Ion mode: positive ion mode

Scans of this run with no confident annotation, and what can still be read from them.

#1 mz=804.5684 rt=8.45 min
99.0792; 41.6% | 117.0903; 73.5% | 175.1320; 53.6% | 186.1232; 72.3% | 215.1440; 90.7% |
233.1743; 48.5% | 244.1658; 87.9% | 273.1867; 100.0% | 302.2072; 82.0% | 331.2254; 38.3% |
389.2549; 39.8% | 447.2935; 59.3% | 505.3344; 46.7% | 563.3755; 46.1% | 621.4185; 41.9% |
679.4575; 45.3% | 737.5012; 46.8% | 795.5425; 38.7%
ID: No confident formula. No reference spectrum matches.

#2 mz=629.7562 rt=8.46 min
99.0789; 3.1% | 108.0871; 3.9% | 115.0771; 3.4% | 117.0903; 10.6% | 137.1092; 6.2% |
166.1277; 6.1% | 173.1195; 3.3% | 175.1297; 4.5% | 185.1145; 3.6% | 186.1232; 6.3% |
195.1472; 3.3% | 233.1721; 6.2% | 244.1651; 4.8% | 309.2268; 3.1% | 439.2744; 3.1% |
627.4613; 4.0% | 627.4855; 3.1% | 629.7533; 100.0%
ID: No confident formula. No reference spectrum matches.

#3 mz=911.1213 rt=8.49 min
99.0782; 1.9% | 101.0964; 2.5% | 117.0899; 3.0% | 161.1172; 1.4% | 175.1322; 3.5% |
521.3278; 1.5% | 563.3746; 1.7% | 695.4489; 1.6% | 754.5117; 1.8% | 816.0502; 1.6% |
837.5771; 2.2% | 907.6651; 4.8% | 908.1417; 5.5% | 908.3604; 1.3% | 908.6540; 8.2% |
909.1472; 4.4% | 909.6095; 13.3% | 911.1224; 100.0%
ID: Fragments with one fitting formula: 161.1172 C8H17O3+, 101.0964 C6H13O+. No confident formula. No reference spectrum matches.

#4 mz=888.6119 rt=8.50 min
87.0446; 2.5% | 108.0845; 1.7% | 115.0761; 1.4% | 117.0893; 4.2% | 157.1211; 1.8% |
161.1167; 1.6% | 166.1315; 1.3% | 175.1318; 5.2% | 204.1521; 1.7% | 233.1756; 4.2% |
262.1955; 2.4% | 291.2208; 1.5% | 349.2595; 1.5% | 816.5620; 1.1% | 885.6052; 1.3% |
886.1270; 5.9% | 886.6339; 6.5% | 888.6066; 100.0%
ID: Fragments with one fitting formula: 161.1167 C8H17O3+, 87.0446 C4H7O2+. No confident formula. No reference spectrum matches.

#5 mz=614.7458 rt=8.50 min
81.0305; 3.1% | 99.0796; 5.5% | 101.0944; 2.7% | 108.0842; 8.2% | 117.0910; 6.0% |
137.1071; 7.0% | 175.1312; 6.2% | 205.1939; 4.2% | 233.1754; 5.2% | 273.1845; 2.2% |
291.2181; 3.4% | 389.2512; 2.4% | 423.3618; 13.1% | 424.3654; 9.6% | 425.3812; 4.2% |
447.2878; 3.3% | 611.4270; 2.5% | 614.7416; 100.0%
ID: Fragments with one fitting formula: 137.1071 C8H13N2+, 117.0910 C6H13O2+. No confident formula. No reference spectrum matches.

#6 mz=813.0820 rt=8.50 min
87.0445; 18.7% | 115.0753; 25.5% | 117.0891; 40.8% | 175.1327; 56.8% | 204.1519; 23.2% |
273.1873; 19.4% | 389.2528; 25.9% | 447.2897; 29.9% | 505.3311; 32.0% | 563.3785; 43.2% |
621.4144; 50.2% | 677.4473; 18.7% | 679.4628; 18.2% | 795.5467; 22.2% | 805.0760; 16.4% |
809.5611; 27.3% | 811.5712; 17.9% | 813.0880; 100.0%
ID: Fragments with one fitting formula: 115.0753 C6H11O2+, 87.0445 C4H7O2+. No confident formula. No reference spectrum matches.

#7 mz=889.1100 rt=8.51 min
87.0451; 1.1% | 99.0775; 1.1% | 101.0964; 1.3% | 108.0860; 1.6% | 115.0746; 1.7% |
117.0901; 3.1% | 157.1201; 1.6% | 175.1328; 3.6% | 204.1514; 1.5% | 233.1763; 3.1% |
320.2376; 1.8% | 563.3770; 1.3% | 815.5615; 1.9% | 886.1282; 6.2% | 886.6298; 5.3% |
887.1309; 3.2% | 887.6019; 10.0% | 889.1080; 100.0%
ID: Fragments with one fitting formula: 101.0964 C6H13O+. No confident formula. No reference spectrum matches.

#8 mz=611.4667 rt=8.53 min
99.0809; 3.8% | 108.0851; 3.3% | 117.0894; 5.1% | 157.1186; 2.2% | 175.1337; 2.1% |
189.1119; 2.7% | 205.1982; 2.2% | 233.1734; 4.1% = C12H25O4+ | 285.2221; 3.9% | 327.2631; 2.0% |
405.3484; 4.3% | 417.2781; 3.8% | 423.3627; 100.0% = C30H47O+ | 424.3659; 38.9% | 425.3727; 4.7% |
609.3930; 5.0% | 609.7416; 2.8%
ID: Tentative composition C39H63O5+. A better scan would help confirm this. (p = 0.82)

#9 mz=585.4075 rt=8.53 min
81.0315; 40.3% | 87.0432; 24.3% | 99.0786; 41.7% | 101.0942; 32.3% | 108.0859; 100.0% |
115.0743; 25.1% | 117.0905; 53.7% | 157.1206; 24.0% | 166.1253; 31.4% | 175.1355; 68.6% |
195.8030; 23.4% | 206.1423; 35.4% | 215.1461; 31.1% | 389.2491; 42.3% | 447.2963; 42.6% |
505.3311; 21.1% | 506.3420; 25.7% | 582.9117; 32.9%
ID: Fragments with one fitting formula: 87.0432 C4H7O2+. No confident formula. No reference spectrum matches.

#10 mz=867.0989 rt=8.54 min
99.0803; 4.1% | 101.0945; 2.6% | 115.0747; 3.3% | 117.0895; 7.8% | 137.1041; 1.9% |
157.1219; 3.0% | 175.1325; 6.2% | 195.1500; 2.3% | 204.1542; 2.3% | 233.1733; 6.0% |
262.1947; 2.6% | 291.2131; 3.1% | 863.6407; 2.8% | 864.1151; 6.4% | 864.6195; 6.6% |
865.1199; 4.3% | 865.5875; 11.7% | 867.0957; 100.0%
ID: Fragments with one fitting formula: 157.1219 C9H17O2+, 99.0803 C6H11O+. No confident formula. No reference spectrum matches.

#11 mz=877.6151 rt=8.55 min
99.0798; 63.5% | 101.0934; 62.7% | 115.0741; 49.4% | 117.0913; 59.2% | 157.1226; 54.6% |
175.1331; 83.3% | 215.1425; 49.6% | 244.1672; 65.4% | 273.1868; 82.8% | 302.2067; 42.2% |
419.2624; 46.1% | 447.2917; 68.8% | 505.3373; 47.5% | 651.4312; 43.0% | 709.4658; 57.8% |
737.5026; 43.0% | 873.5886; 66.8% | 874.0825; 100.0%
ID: Fragments with one fitting formula: 157.1226 C9H17O2+, 117.0913 C6H13O2+. No confident formula. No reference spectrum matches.

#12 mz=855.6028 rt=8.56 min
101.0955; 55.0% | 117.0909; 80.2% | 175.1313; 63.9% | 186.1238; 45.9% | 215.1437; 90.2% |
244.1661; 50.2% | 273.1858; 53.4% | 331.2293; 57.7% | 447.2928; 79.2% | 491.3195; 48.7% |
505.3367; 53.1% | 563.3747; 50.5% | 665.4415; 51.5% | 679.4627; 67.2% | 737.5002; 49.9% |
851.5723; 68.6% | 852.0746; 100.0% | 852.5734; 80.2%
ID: Fragments with one fitting formula: 117.0909 C6H13O2+. No confident formula. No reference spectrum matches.

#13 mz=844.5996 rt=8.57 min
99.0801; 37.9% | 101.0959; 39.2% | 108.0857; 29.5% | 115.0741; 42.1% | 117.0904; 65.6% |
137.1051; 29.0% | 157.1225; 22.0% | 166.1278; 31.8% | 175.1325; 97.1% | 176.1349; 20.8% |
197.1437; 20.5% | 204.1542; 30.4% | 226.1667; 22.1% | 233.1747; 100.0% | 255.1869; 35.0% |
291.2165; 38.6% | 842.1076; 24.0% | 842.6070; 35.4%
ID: Fragments with one fitting formula: 157.1225 C9H17O2+, 101.0959 C6H13O+, 99.0801 C6H11O+. No confident formula. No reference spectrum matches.

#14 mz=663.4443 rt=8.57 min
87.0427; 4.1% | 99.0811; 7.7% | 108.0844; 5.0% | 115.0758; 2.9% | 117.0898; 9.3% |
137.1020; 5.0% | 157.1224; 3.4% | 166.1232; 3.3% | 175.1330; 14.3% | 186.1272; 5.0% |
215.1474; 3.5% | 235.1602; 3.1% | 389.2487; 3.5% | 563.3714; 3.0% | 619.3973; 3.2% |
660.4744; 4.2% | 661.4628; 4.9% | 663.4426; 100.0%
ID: Fragments with one fitting formula: 157.1224 C9H17O2+, 115.0758 C6H11O2+. No confident formula. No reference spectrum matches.

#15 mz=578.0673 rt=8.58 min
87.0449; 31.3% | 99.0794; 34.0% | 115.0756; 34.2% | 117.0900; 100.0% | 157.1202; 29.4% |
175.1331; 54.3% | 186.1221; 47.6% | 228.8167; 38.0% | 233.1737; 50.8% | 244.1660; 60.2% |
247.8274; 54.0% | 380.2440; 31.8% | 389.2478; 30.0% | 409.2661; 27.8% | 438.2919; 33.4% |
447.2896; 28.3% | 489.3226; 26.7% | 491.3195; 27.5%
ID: Fragments with one fitting formula: 115.0756 C6H11O2+. No confident formula. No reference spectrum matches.

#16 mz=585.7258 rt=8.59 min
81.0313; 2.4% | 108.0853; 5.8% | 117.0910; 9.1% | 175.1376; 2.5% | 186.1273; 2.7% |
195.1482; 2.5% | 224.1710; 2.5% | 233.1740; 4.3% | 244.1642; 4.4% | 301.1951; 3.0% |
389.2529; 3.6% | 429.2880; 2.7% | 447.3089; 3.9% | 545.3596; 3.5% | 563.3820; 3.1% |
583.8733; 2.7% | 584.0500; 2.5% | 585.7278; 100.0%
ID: Fragments with one fitting formula: 117.0910 C6H13O2+. No confident formula. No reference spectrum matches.

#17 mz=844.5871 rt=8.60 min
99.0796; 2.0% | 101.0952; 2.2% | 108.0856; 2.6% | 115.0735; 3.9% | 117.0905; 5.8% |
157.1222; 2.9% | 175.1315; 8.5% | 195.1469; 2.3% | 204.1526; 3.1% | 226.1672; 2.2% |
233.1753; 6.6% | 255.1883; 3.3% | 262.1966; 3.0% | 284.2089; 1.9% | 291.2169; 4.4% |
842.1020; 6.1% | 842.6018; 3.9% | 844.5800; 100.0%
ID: Tentative composition C47H84NNaO8P+. Another ion of the same compound would help confirm this.

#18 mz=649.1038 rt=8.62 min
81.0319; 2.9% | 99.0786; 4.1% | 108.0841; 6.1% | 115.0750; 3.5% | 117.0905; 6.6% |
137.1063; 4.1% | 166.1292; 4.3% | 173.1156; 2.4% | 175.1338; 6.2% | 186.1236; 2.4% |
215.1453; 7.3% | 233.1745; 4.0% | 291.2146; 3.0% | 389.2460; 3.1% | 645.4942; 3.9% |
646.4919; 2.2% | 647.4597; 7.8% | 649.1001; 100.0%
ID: Fragments with one fitting formula: 137.1063 C8H13N2+, 115.0750 C6H11O2+. No confident formula. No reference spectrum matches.

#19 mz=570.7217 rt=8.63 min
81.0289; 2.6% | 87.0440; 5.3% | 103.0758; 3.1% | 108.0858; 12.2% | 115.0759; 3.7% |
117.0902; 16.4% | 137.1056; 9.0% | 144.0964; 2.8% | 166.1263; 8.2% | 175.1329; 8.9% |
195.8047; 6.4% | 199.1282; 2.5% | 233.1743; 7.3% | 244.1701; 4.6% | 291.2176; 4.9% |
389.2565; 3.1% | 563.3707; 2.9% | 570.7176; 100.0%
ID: Fragments with one fitting formula: 115.0759 C6H11O2+, 103.0758 C5H11O2+, 87.0440 C4H7O2+. No confident formula. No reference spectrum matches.

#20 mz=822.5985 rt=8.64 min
87.0430; 19.9% = C4H7O2+ | 99.0798; 23.6% = C6H11O+ | 101.0957; 29.1% = C6H13O+ | 108.0851; 31.6% | 115.0745; 29.5% = C6H11O2+ |
117.0905; 67.7% = C6H13O2+ | 137.1064; 36.0% | 157.1217; 25.4% = C9H17O2+ | 166.1263; 21.8% | 175.1324; 85.4% = C9H19O3+ |
195.1467; 19.6% | 204.1537; 47.0% | 233.1749; 100.0% = C12H25O4+ | 262.1948; 44.5% | 291.2144; 48.4% |
320.2360; 14.9% = C23H30N+ | 349.2599; 17.9% = C21H35NO3+• | 367.2706; 16.3% = C21H37NO4+•
ID: Tentative composition C47H85NO8P+.

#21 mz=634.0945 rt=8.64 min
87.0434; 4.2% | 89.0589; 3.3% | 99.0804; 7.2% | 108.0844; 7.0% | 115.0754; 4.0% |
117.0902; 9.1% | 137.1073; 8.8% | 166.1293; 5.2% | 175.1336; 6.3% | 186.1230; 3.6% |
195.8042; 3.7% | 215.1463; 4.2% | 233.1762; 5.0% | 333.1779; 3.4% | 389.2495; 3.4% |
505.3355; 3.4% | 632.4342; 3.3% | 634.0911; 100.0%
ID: Fragments with one fitting formula: 137.1073 C8H13N2+, 115.0754 C6H11O2+, 99.0804 C6H11O+, 89.0589 C4H9O2+, 87.0434 C4H7O2+. Possible markers: 89.0589 (polyethylene glycol unit). No confident formula. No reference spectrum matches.

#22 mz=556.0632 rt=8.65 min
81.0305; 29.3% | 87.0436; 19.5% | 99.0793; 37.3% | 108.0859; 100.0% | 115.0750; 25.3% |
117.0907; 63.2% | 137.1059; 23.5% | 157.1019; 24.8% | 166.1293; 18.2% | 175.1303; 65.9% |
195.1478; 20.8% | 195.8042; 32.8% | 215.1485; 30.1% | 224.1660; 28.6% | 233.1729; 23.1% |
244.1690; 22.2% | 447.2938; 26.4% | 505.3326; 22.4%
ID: Fragments with one fitting formula: 117.0907 C6H13O2+, 115.0750 C6H11O2+, 87.0436 C4H7O2+. No confident formula. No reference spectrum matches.

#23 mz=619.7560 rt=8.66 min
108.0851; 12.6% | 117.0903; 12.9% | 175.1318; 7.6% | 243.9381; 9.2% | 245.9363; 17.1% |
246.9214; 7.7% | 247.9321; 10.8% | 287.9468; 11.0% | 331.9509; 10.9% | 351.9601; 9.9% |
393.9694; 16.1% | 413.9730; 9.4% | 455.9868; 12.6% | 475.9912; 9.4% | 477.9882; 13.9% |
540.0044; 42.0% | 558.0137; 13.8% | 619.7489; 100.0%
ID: Reads as inorganic or metal-containing ion. A better scan would help confirm this. (p = 0.70)

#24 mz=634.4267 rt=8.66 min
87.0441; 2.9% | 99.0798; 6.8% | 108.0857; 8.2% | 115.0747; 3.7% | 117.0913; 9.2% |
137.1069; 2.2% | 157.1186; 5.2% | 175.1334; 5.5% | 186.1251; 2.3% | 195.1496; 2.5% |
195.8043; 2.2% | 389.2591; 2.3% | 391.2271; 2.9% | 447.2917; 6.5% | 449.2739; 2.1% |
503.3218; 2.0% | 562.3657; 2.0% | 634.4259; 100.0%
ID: Fragments with one fitting formula: 137.1069 C8H13N2+, 117.0913 C6H13O2+, 87.0441 C4H7O2+. No confident formula. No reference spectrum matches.

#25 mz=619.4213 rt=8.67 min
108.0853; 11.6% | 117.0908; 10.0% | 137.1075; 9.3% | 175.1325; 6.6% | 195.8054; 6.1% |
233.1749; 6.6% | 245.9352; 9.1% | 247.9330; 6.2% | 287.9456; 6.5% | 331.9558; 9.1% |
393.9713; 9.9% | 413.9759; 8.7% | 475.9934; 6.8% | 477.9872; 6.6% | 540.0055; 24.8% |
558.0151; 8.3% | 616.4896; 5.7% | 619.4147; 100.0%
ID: Fragments with one fitting formula: 137.1075 C8H13N2+, 117.0908 C6H13O2+. No confident formula. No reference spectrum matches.
